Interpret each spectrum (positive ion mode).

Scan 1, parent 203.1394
'55.055','21' [C4H7+ (C5H12N2O3 lost)];
'55.935','33';
'61.040','49';
'71.086','29' [C5H11+ (C4H8N2O3 lost)];
'83.050','18' [C5H7O+ (C4H12N2O2 lost)];
'85.040','26' [C3H5N2O+ (C6H14O2 lost)];
'87.056','20' [C3H7N2O+ (C6H12O2 lost)];
'89.035','30' [C2H5N2O2+ (C7H14O lost)];
'89.940','20';
'107.951','18';
'114.128','37' [C7H16N+ (C2H3NO3 lost)];
'125.961','21';
'128.951','62';
'130.967','31';
'142.123','46' [C8H16NO+ (CH3NO2 lost)];
'146.961','51';
'148.977','100';
'203.141','80' [C9H19N2O3+ precursor]
Interpretation: Tentative composition C9H19N2O3+. Retention 1017 s.
Candidates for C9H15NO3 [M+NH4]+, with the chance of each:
prima-1, O=C1C2CCN(CC2)C1(CO)CO: 0.26
not listed: 0.74

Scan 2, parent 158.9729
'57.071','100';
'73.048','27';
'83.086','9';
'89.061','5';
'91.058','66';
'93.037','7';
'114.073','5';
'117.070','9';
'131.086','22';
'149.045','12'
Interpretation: No annotation. Retention 1019 s.

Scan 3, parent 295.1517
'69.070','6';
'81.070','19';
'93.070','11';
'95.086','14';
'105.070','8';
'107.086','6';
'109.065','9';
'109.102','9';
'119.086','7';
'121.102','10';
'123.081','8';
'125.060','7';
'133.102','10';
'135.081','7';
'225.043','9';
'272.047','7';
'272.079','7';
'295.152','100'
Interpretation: Low-mass fragments fit 133.102 C10H13+, 125.060 C7H9O2+, 123.081 C8H11O+, 121.102 C9H13+, 119.086 C9H11+, 109.102 C8H13+, 109.065 C7H9O+, 107.086 C8H11+, 105.070 C8H9+, 95.086 C7H11+, 93.070 C7H9+, 81.070 C6H9+, 69.070 C5H9+. Retention 1017 s.

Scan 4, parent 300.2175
'57.071','8' [C4H9+];
'60.056','13';
'60.082','13' [C3H10N+];
'74.097','100' [C4H12N+];
'81.071','7' [C6H9+];
'86.097','7' [C5H12N+];
'89.060','57';
'95.086','14' [C7H11+];
'97.066','6' [C6H9O+];
'99.045','6' [C5H7O2+];
'107.086','6' [C8H11+ (C8H19NO4 lost)];
'109.102','8' [C8H13+ (C8H17NO4 lost)];
'119.086','6' [C9H11+ (C7H19NO4 lost)];
'121.102','8' [C9H13+ (C7H17NO4 lost)];
'123.081','6' [C8H11O+ (C8H19NO3 lost)];
'133.086','20';
'137.096','6' [C9H13O+ (C7H17NO3 lost)];
'247.170','7' [C16H23O2+ (2 H2O + NH3 lost)]
Interpretation: Tentative composition C16H30NO4+. Retention 1016 s.

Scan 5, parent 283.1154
'67.055','6' [C5H7+];
'69.070','7' [C5H9+];
'71.050','6' [C4H7O+];
'81.070','14' [C6H9+];
'89.060','100' [C4H9O2+ (C8H11NaO4 lost)];
'95.086','15' [C7H11+ (C5H9NaO6 lost)];
'109.065','7' [C7H9O+ (C5H11NaO5 lost)];
'109.101','8' [C8H13+ (C4H7NaO6 lost)];
'119.086','6' [C9H11+ (C3H9NaO6 lost)];
'123.081','6' [C8H11O+ (C4H9NaO5 lost)];
'133.086','23' [C6H13O3+ (C6H7NaO3 lost)];
'135.080','6' [C9H11O+ (C3H9NaO5 lost)];
'137.096','10' [C9H13O+ (C3H7NaO5 lost)];
'177.089','73' [C9H14NaO2+ (C3H6O4 lost)];
'218.007','7';
'260.045','16';
'268.978','41';
'283.115','23' [C12H20NaO6+ precursor]
Interpretation: Tentative composition C12H20NaO6+. This spectrum alone may not be enough to confirm it. Retention 1018 s.

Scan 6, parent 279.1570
'67.055','4' [C5H7+];
'69.071','5' [C5H9+];
'81.071','9' [C6H9+ (C8H15NaO4 lost)];
'84.961','4';
'87.045','4' [C4H7O2+ (C10H17NaO2 lost)];
'93.070','5' [C7H9+ (C7H15NaO4 lost)];
'95.086','8' [C7H11+ (C7H13NaO4 lost)];
'99.045','4' [C5H7O2+ (C9H17NaO2 lost)];
'107.086','6' [C8H11+ (C6H13NaO4 lost)];
'109.065','4' [C7H9O+ (C7H15NaO3 lost)];
'109.101','4' [C8H13+ (C6H11NaO4 lost)];
'121.102','4' [C9H13+ (C5H11NaO4 lost)];
'123.081','5' [C8H11O+ (C6H13NaO3 lost)];
'133.102','6' [C10H13+ (C4H11NaO4 lost)];
'145.101','5' [C11H13+ (C3H11NaO4 lost)];
'149.024','5';
'220.047','6';
'279.157','100' [C14H24NaO4+ precursor]
Interpretation: Tentative composition C14H24NaO4+. This spectrum alone may not be enough to confirm it. Retention 1018 s.

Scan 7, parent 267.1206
'67.055','20' [C5H7+];
'71.050','15' [C4H7O+ (C8H13NaO4 lost)];
'73.048','16';
'81.071','34' [C6H9+ (C6H11NaO5 lost)];
'91.059','14';
'93.071','20' [C7H9+ (C5H11NaO5 lost)];
'95.086','27' [C7H11+ (C5H9NaO5 lost)];
'97.065','14' [C6H9O+ (C6H11NaO4 lost)];
'98.985','21';
'105.070','14' [C8H9+ (C4H11NaO5 lost)];
'107.086','17' [C8H11+ (C4H9NaO5 lost)];
'109.102','17' [C8H13+ (C4H7NaO5 lost)];
'119.086','14' [C9H11+ (C3H9NaO5 lost)];
'123.081','14' [C8H11O+ (C4H9NaO4 lost)];
'125.060','22' [C7H9O2+ (C5H11NaO3 lost)];
'133.101','14' [C10H13+ (C2H7NaO5 lost)];
'244.015','19';
'267.121','100' [C12H20NaO5+ precursor]
Interpretation: Tentative composition C12H20NaO5+. This spectrum alone may not be enough to confirm it. Retention 1016 s.

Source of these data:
MS platform: Q Exactive HF
Study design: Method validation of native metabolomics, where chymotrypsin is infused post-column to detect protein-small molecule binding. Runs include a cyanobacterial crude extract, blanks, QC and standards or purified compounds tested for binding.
Run type: pooled QC
Method: native setup
Data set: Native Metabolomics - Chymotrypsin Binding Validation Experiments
